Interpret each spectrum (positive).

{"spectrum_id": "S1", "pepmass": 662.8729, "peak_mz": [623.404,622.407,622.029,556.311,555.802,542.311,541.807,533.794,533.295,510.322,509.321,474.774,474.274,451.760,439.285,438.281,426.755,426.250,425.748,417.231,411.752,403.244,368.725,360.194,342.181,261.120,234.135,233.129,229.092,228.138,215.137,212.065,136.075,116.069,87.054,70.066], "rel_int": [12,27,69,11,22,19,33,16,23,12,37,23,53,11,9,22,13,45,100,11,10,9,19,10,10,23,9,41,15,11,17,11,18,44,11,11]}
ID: Low-mass fragments fit 116.069 C5H10NO2+, 87.054 C3H7N2O+, 70.066 C4H8N+. tR 3.5 min.

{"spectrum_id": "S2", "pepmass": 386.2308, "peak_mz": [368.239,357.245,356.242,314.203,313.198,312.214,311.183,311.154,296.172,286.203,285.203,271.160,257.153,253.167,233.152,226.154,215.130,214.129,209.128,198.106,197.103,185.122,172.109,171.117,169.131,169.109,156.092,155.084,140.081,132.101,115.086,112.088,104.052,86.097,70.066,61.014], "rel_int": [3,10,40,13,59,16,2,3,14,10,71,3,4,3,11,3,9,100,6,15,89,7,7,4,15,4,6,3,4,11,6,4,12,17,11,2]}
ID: Low-mass fragments fit 115.086 C5H11N2O+, 86.097 C5H12N+, 70.066 C4H8N+. Commonly read as 86.097 (leucine or isoleucine immonium), though other structures fit. tR 3.4 min.

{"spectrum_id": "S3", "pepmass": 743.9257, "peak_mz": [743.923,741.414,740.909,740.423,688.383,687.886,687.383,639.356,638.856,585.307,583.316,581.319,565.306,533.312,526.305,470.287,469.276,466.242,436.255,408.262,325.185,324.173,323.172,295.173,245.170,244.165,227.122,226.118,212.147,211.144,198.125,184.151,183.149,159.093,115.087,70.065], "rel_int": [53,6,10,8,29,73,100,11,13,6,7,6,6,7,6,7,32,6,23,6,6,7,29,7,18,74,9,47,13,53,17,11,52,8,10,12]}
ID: Low-mass fragments fit 115.087 C5H11N2O+, 70.065 C4H8N+. tR 3.6 min.

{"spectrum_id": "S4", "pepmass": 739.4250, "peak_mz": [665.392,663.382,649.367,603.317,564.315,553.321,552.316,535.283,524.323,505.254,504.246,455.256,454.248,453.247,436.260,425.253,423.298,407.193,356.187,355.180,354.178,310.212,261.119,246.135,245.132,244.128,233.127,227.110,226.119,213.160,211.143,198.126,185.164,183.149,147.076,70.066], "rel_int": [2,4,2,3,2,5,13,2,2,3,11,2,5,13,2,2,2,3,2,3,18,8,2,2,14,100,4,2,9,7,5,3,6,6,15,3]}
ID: Unassigned. tR 3.9 min.

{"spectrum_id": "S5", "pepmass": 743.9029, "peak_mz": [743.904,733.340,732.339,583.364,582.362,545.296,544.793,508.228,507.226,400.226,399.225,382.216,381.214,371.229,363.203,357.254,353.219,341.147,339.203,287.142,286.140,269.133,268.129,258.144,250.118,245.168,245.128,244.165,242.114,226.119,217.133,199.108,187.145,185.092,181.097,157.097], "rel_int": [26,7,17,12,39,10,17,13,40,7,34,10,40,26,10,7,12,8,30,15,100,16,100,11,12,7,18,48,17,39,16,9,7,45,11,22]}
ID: No annotation. tR 4.0 min.

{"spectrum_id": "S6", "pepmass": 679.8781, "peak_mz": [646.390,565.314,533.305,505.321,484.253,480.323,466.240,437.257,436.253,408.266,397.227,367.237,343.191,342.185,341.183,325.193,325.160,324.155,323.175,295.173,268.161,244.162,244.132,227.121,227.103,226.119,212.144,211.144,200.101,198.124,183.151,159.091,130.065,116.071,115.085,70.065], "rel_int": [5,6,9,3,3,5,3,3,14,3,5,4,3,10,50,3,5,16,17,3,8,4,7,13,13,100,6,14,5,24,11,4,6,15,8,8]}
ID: Low-mass fragments fit 116.071 C5H10NO2+, 115.085 C5H11N2O+, 70.065 C4H8N+. tR 4.0 min.

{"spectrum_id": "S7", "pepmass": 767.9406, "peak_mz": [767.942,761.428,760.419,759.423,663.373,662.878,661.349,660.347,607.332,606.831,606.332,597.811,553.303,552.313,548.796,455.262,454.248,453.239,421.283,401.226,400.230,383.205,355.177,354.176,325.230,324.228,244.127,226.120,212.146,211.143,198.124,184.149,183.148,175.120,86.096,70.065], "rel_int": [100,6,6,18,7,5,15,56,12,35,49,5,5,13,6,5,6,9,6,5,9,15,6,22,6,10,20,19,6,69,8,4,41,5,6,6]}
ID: Low-mass fragments fit 86.096 C5H12N+, 70.065 C4H8N+. tR 3.5 min.

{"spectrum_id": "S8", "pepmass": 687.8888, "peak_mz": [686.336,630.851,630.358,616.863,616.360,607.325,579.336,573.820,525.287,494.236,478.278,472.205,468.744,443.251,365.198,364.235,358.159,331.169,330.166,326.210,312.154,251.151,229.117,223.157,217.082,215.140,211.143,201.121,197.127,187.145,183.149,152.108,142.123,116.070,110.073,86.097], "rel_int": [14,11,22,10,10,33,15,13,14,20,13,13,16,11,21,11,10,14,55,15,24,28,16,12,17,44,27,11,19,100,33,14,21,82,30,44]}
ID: Low-mass fragments fit 116.070 C5H10NO2+, 86.097 C5H12N+. Commonly read as 86.097 (leucine or isoleucine immonium), though other structures fit. tR 4.2 min.

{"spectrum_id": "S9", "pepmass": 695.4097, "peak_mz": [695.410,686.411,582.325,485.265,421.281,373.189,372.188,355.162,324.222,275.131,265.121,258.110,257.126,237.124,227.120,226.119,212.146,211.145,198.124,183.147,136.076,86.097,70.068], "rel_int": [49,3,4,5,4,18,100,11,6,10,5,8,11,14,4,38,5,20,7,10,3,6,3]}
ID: Low-mass fragments fit 86.097 C5H12N+. tR 3.0 min.

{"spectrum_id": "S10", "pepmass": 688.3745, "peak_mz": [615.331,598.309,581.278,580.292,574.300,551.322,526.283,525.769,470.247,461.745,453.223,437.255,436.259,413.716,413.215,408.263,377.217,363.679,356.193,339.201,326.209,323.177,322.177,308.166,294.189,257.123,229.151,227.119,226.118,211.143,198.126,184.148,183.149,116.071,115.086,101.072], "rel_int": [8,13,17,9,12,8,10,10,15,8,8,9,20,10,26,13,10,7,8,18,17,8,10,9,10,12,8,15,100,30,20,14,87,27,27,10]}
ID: Low-mass fragments fit 116.071 C5H10NO2+, 115.086 C5H11N2O+, 101.072 C4H9N2O+. tR 3.6 min.

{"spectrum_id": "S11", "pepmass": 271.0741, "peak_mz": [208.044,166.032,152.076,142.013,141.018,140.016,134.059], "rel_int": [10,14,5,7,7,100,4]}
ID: Likely 3-(Cystein-S-yl)paracetamol, CC(=O)Nc1ccc(O)c(SCC(N)C(=O)O)c1 (C11H14N2O4S, [M+H]+). Likely class: Carboxylic acids and derivatives. tR 0.5 min.
Peak formulas, by exact mass: 134.059 = C8H8NO+; 140.016 = C6H6NOS+; 142.013 = C5H4NO4+; 166.032 = C8H8NOS+; 208.044 = C10H10NO2S+ (loss of CH5NO2)
Ranked candidates for C11H14N2O4S [M+H]+: 3-(Cystein-S-yl)paracetamol, CC(=O)Nc1ccc(O)c(SCC(N)C(=O)O)c1, p=0.74; none of these, p=0.26

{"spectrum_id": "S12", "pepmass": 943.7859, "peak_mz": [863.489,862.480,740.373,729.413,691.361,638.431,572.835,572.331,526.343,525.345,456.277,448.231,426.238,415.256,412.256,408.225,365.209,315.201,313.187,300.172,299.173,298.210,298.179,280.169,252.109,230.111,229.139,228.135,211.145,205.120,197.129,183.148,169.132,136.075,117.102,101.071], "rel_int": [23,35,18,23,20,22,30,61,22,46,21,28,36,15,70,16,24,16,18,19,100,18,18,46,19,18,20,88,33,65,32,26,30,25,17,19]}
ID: Low-mass fragments fit 117.102 C5H13N2O+, 101.071 C4H9N2O+. tR 4.3 min.

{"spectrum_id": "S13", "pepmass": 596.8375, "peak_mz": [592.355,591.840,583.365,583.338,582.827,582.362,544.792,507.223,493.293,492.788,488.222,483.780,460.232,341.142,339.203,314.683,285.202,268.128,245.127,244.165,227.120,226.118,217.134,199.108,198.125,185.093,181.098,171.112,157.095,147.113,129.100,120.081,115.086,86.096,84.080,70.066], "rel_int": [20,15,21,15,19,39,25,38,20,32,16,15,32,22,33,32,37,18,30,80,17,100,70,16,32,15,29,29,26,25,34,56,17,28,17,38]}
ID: Low-mass fragments fit 115.086 C5H11N2O+, 86.096 C5H12N+, 84.080 C5H10N+, 70.066 C4H8N+. Commonly read as 86.096 (leucine or isoleucine immonium), 84.080 (lysine or pipecolate immonium), 70.066 (proline immonium), though other structures fit. tR 3.9 min.

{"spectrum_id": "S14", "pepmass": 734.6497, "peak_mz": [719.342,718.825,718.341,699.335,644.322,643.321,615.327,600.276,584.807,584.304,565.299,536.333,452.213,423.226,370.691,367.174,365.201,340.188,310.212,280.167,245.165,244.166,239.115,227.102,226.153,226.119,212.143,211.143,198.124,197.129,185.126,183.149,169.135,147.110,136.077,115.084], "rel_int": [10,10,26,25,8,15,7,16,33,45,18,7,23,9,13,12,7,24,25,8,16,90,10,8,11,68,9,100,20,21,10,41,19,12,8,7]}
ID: Low-mass fragments fit 169.135 C9H17N2O+. tR 3.6 min.

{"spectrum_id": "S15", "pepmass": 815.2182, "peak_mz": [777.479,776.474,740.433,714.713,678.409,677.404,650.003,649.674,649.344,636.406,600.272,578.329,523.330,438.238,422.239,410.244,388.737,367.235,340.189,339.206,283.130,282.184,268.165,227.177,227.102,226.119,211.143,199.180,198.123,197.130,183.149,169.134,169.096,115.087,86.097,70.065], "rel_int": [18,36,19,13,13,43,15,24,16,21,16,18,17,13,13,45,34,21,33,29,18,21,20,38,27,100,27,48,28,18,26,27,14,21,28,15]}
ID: Low-mass fragments fit 115.087 C5H11N2O+, 86.097 C5H12N+, 70.065 C4H8N+. Commonly read as 86.097 (leucine or isoleucine immonium), though other structures fit. tR 4.2 min.

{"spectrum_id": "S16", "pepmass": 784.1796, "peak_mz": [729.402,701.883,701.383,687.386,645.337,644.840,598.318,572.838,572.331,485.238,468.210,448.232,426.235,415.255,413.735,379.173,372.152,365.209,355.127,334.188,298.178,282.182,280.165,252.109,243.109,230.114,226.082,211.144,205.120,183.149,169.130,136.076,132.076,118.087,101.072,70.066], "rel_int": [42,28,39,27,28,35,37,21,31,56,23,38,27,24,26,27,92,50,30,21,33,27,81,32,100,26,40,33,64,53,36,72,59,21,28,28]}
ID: Low-mass fragments fit 118.087 C5H12NO2+, 101.072 C4H9N2O+, 70.066 C4H8N+. Commonly read as 70.066 (proline immonium), though other structures fit. tR 4.0 min.

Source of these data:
Sample origin: Homo sapiens
Acquired on: maXis
Study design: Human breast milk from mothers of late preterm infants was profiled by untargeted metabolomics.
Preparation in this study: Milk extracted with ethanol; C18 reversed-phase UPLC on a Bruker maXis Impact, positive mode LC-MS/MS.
Run details: material: breast milk; method: C18 RP-UPLC, positive mode, Bruker maXis Impact; extract: ethanol; clinical group: healthy
